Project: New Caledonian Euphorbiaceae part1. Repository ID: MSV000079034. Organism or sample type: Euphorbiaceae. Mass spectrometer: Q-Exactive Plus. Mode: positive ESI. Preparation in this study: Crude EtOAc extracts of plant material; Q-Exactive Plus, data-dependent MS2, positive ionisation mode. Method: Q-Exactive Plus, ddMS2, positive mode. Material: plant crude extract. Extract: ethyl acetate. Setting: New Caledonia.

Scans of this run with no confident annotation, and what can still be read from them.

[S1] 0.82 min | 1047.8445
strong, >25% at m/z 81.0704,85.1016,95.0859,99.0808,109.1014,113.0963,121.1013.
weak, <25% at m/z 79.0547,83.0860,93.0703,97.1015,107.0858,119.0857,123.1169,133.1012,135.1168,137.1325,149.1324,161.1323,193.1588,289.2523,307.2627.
By mass alone: 161.1323 C12H17+, 149.1324 C11H17+, 137.1325 C10H17+, 119.0857 C9H11+, 109.1014 C8H13+, 107.0858 C8H11+, 99.0808 C6H11O+, 97.1015 C7H13+, 95.0859 C7H11+, 93.0703 C7H9+, 85.1016 C6H13+, 83.0860 C6H11+, 81.0704 C6H9+, 79.0547 C6H7+.

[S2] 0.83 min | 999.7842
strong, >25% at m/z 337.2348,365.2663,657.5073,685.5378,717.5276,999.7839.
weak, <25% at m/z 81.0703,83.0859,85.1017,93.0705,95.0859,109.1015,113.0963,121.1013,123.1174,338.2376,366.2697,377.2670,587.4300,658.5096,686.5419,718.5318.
By mass alone: 109.1015 C8H13+, 95.0859 C7H11+, 83.0859 C6H11+, 81.0703 C6H9+.

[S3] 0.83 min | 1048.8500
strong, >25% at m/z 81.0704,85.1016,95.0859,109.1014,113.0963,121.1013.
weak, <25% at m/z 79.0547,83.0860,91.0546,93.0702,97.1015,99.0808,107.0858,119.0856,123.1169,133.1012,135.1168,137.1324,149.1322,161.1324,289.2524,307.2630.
By mass alone: 161.1324 C12H17+, 149.1322 C11H17+, 137.1324 C10H17+, 119.0856 C9H11+, 109.1014 C8H13+, 107.0858 C8H11+, 99.0808 C6H11O+, 97.1015 C7H13+, 95.0859 C7H11+, 93.0702 C7H9+, 91.0546 C7H7+, 85.1016 C6H13+, 83.0860 C6H11+, 81.0704 C6H9+, 79.0547 C6H7+.

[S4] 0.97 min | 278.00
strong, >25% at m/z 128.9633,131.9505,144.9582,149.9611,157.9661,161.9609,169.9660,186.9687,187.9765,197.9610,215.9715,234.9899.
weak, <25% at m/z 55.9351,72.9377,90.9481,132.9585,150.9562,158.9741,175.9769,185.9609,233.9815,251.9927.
Likely inorganic or metal-containing ion.

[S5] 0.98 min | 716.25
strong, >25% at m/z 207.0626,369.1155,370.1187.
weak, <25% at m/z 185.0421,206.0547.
No annotation.

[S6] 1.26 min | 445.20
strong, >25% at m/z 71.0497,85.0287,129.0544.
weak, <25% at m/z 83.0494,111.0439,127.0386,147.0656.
By mass alone: 85.0287 C4H5O2+, 71.0497 C4H7O+.

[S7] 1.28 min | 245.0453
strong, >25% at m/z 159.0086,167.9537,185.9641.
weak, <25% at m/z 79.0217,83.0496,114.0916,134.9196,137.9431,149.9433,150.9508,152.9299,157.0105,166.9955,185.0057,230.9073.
Likely inorganic or metal-containing ion.

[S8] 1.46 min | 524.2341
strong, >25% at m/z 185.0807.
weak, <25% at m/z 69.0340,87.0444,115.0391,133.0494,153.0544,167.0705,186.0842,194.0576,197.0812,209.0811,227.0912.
By mass alone: 115.0391 C5H7O3+, 87.0444 C4H7O2+, 69.0340 C4H5O+.
